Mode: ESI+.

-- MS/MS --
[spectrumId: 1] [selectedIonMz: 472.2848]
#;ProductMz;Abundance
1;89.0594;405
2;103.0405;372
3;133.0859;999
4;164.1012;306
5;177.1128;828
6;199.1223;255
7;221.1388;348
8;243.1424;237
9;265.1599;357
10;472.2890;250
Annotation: Low-mass fragments fit 89.0594 C4H9O2+. Often a marker: 89.0594 (polyethylene glycol unit); isomers are possible. Retention time: 3.5 min.

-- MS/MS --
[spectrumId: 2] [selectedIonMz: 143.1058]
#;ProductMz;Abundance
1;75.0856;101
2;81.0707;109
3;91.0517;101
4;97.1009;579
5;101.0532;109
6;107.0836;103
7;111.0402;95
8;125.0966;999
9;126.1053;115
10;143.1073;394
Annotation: Likely formula C8H14O2 ([M+H]+, ion C8H15O2+). This scan alone may not settle the call. Retention time: 3.5 min.
Structure candidates for C8H14O2 [M+H]+, most likely first: gamma-Octanolactone, CCCCC1CCC(=O)O1, p=0.09; CCCC1CCCC(=O)O1, p=0.04; something else, p=0.87
Peaks: 143.1073 C8H15O2+ (precursor); 125.0966 C8H13O+ loss of H2O; 97.1009 C7H13+ loss of CH2O2; 81.0707 C6H9+ loss of C2H6O2

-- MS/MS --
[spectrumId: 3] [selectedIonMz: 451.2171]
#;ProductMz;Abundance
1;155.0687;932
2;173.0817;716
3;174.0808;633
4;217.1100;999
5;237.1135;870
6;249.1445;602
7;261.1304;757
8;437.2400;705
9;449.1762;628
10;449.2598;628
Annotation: Tentative composition C20H35O11+. This scan alone may not settle the call. Much of the strong signal is not assigned to this ion. Retention time: 3.6 min.

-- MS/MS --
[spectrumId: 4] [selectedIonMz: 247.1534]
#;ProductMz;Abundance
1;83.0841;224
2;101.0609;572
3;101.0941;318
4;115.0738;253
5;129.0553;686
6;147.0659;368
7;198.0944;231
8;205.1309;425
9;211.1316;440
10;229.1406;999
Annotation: Tentative composition C12H23O5+. This scan alone may not settle the call. Retention time: 3.5 min.

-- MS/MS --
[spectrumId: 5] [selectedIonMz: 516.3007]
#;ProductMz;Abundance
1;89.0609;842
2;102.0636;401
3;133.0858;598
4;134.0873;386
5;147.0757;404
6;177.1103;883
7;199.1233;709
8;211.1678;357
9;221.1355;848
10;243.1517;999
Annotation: Tentative composition C22H46NO12+. The call may need more than this one scan. Much of the strong signal is not assigned to this ion. Retention time: 3.6 min.

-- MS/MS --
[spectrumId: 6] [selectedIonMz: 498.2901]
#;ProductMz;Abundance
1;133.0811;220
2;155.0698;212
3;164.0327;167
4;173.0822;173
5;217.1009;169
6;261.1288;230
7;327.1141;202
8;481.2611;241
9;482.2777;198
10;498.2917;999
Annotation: Tentative composition C23H40N5O7+. The call may need more than this one scan. Retention time: 3.8 min.
Peaks: 498.2917 C23H40N5O7+ (precursor); 481.2611 C23H37N4O7+ loss of NH3; 327.1141 C12H17N5O6+•; 217.1009 C17H13+; 173.0822 C9H9N4+; 155.0698 C8H11O3+

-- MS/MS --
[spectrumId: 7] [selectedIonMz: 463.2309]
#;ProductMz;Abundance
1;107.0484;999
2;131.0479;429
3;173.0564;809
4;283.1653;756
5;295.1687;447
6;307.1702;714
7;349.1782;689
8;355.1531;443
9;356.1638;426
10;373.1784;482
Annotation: Tentative composition C25H35O8+. This scan alone may not settle the call. Much of the strong signal is not assigned to this ion. Retention time: 3.7 min.

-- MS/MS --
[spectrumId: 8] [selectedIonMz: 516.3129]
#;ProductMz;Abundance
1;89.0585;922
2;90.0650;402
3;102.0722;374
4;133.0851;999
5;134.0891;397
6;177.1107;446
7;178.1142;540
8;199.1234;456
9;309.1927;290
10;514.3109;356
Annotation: Low-mass fragments fit 89.0585 C4H9O2+. Often a marker: 89.0585 (polyethylene glycol unit); isomers are possible. Retention time: 3.6 min.

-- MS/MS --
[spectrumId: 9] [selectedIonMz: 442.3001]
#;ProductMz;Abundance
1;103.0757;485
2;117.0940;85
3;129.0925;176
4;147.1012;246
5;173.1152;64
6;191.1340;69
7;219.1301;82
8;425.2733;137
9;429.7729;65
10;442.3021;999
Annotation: Tentative composition C20H44NO9+. This ion alone may not settle the call. Retention time: 3.7 min.

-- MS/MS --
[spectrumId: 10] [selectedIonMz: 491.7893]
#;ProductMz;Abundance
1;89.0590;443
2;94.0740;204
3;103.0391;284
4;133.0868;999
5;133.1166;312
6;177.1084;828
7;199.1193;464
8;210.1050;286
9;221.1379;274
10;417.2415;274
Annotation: Low-mass fragments fit 103.0391 C4H7O3+, 89.0590 C4H9O2+. Often a marker: 89.0590 (polyethylene glycol unit); isomers are possible. Retention time: 3.5 min.

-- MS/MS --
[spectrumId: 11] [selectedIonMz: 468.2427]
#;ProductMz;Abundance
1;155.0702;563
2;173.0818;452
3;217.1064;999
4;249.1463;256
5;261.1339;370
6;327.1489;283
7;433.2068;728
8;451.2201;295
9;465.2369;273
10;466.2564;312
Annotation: Neutral losses: H2O + NH3 to 433.2068. Low-mass fragments fit 155.0702 C8H11O3+. Retention time: 3.6 min.

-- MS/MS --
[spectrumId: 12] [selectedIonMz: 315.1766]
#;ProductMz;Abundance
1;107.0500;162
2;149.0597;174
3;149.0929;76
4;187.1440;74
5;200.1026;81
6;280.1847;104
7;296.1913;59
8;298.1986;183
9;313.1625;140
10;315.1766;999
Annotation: Unknown. Retention time: 3.8 min.

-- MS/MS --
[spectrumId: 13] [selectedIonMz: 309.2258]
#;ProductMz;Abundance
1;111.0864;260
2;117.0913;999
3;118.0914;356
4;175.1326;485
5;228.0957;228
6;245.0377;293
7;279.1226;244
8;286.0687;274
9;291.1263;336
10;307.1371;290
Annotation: Low-mass fragments fit 117.0913 C6H13O2+. Retention time: 3.5 min.

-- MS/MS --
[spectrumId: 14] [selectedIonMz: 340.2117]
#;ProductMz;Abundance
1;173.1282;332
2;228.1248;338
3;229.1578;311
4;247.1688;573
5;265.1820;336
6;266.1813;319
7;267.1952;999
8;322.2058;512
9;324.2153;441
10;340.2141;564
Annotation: Unassigned. Retention time: 3.6 min.

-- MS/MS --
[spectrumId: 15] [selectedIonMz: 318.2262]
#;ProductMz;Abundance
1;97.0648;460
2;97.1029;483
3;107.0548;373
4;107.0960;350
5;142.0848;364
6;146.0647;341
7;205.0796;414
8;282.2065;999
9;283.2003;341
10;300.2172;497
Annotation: Tentative composition C16H32NO5+. Much of the strong signal is not assigned to this ion. Retention time: 3.5 min.

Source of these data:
Source: Homo sapiens
Mass spectrometer: maXis
This injection: extract: ethanol-water (1:1); method: C18 reverse phase, ESI positive, maXis Impact HD; material: skin swab, pinky finger; clinical group: healthy
Dataset: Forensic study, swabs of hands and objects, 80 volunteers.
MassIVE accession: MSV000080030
